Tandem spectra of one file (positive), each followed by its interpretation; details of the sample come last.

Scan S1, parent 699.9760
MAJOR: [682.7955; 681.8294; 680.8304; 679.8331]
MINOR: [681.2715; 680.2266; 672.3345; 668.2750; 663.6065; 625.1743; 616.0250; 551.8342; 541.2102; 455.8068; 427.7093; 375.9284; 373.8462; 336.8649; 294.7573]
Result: Reads as inorganic or metal-containing ion. Estimated probability 0.65. Elutes at 4.6 min.

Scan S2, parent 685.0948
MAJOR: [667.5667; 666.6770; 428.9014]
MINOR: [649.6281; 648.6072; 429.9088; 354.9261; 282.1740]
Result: Reads as inorganic or metal-containing ion. Estimated probability 0.65. Elutes at 17.3 min.

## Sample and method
Species: Fungi
MS platform: amaZon X
Preparation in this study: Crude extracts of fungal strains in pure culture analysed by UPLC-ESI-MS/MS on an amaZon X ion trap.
Setting: root endosphere isolate
Material: crude extract of pure fungal culture
Method: UPLC-ESI-MS/MS, amaZon X
Title: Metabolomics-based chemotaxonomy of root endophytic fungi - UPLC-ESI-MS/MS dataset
Tags: Endophytes, Fungi
